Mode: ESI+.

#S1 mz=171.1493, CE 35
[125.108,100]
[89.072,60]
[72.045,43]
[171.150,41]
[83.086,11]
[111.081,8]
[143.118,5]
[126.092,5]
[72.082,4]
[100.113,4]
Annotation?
Ion C9H19N2O+, likely [M+H]+ of C9H18N2O; structure open. Estimated probability 0.79. Eluted at 13.9 min.
Peaks:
- m/z 72.045 C3H6NO+ (C6H13N lost)
- m/z 72.082 C4H10N+ (C5H9NO lost)
- m/z 83.086 C6H11+ (C3H8N2O lost)
- m/z 89.072 C3H9N2O+ (C6H10 lost)
- m/z 100.113 C6H14N+ (C3H5NO lost)
- m/z 111.081 C7H11O+ (C2H8N2 lost)
- m/z 125.108 C7H13N2+ (C2H6O lost)
- m/z 126.092 C7H12NO+ (C2H7N lost)
- m/z 143.118 C7H15N2O+ (C2H4 lost)
- m/z 171.150 C9H19N2O+ (precursor)

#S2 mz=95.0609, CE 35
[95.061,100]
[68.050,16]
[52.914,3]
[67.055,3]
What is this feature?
Ion C5H7N2+, likely [M+H]+ of C5H6N2; structure open. Estimated probability 0.78. Eluted at 13.9 min.
Peaks:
- m/z 68.050 C4H6N+ (HCN lost)
- m/z 95.061 C5H7N2+ (precursor)
Candidates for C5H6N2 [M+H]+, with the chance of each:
- 1-Vinylimidazole, C=Cn1ccnc1: 28%
- 3-Pyridinamine, Nc1cccnc1: 6%
- not listed: 66%

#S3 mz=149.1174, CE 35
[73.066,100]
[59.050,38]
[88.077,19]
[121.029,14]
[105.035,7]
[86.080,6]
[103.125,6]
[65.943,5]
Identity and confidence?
Tentative composition C7H17O3+. This spectrum alone may not be enough to confirm it. Estimated probability 0.82. The spectrum may be mixed. Eluted at 14.0 min.
Peaks:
- m/z 59.050 C3H7O+ (C4H10O2 lost)
- m/z 73.066 C4H9O+ (C3H8O2 lost)
Candidates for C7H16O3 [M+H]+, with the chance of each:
- 1-(1-methoxypropan-2-yloxy)propan-2-ol, COCC(C)OCC(C)O: 15%
- not listed: 85%

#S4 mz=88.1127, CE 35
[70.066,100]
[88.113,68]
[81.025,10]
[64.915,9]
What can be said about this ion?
Tentative composition C5H14N+. The spectrum may be mixed. Eluted at 14.0 min.

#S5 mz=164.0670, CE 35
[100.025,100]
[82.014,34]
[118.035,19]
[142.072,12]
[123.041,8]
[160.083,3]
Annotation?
Reads as magnesium adduct ion (MgC6H10N3O+). Estimated probability 0.56. Eluted at 14.0 min.

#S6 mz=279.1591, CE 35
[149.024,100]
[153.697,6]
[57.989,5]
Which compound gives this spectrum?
Ion formula C16H23O4+; adduct and structure open. This scan alone may not settle the call. Estimated probability 0.90. Eluted at 14.1 min.
Peaks:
- m/z 149.024 C8H5O3+
Candidates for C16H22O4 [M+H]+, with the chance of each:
- Dibutyl phthalate, CCCCOC(=O)c1ccccc1C(=O)OCCCC: 24%
- Diisobutyl phthalate, CC(C)COC(=O)c1ccccc1C(=O)OCC(C)C: 4%
- Octyl hydrogen phthalate, CCCCCCCCOC(=O)c1ccccc1C(=O)O: 4%
- not listed: 68%

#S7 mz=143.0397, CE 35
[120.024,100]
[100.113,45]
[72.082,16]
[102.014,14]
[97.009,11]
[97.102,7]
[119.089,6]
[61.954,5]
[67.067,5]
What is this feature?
No confident formula. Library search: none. The spectrum may be mixed. Eluted at 14.1 min.

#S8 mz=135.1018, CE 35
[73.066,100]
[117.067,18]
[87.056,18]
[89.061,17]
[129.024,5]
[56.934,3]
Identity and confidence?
[M+H]+ of C6H14O3; a weak lead is 2-(2-Ethoxyethoxy)ethanol, CCOCCOCCO or something close to it. Estimated probability 0.52. Eluted at 14.3 min.
Peaks:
- m/z 73.066 C4H9O+ (C2H6O2 lost)
- m/z 89.061 C4H9O2+ (C2H6O lost)
Candidates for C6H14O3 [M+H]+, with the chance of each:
- 2-(2-Ethoxyethoxy)ethanol, CCOCCOCCO: 47%
- not listed: 53%

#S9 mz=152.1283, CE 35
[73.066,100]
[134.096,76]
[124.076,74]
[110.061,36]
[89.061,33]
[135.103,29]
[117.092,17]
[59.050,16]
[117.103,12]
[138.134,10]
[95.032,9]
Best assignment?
[M+NH4]+ of C6H14O3; a weak lead is 2-(2-Ethoxyethoxy)ethanol, CCOCCOCCO or something close to it. The spectrum may be mixed. Eluted at 14.3 min.

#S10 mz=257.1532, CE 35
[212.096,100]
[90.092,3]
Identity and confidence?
Tentative composition C12H21N2O4+. Another ion of the same compound would help confirm this. Some main peaks are unassigned, so the spectrum may be mixed. Eluted at 14.4 min.

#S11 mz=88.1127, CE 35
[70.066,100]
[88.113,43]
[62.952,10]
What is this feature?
Tentative composition C5H14N+. This scan alone may not settle the call. The spectrum may be mixed. Eluted at 14.4 min.

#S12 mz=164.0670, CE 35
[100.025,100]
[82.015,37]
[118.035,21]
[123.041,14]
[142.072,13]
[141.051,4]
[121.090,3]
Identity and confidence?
Reads as magnesium adduct ion (MgC6H10N3O+). Estimated probability 0.56. Eluted at 14.4 min.

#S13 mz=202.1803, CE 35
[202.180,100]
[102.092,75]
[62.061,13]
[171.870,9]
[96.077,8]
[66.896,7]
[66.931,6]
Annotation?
[M+H]+ of C11H23NO2, probably 4-Hydroxy-1-(2-hydroxyethyl)-2,2,6,6-tetramethylpiperidine, CC1(C)CC(O)CC(C)(C)N1CCO. Estimated probability 0.77. Eluted at 14.4 min.
Peaks:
- m/z 62.061 C2H8NO+
- m/z 102.092 C5H12NO+
- m/z 202.180 C11H24NO2+ (precursor)
Candidates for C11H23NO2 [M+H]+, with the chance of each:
- 4-Hydroxy-1-(2-hydroxyethyl)-2,2,6,6-tetramethylpiperidine, CC1(C)CC(O)CC(C)(C)N1CCO: 77%
- not listed: 23%

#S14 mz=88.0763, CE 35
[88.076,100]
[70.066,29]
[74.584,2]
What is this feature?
Ion C4H10NO+, likely [M+H]+ of C4H9NO; structure open. This scan alone may not settle the call. Estimated probability 0.82. Eluted at 14.4 min.
Peaks:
- m/z 70.066 C4H8N+ (H2O lost)
- m/z 88.076 C4H10NO+ (precursor)
Candidates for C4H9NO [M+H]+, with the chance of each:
- Dimethylacetamide, CC(=O)N(C)C: 12%
- 1-hydroxy-2,2-dimethylaziridine, CC1(C)CN1O: 5%
- Isobutyramide, CC(C)C(N)=O: 5%
- not listed: 78%

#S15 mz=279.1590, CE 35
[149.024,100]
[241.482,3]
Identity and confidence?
Ion formula C16H23O4+; adduct and structure open. This scan alone may not settle the call. Estimated probability 0.90. Eluted at 14.5 min.
Peaks:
- m/z 149.024 C8H5O3+
Candidates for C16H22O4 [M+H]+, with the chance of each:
- Dibutyl phthalate, CCCCOC(=O)c1ccccc1C(=O)OCCCC: 24%
- Diisobutyl phthalate, CC(C)COC(=O)c1ccccc1C(=O)OCC(C)C: 5%
- Octyl hydrogen phthalate, CCCCCCCCOC(=O)c1ccccc1C(=O)O: 4%
- not listed: 67%

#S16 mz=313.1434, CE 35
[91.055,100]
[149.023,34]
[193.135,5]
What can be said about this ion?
[M+H]+ of C19H20O4; probably Benzyl butyl phthalate, CCCCOC(=O)c1ccccc1C(=O)OCc1ccccc1 or a near isomer. Likely class: Benzene and substituted derivatives. Estimated probability 0.86. Eluted at 14.5 min.
Peaks:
- m/z 91.055 C7H7+
- m/z 149.023 C8H5O3+
Candidates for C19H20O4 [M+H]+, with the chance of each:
- Benzyl butyl phthalate, CCCCOC(=O)c1ccccc1C(=O)OCc1ccccc1: 86%
- not listed: 14%

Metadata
Source: Mus musculus
Instrument: Thermo Q Exactive Orbitrap
Material: primary NK cells from spleen
Treatment: IL-2 and IL-15 stimulation
Project: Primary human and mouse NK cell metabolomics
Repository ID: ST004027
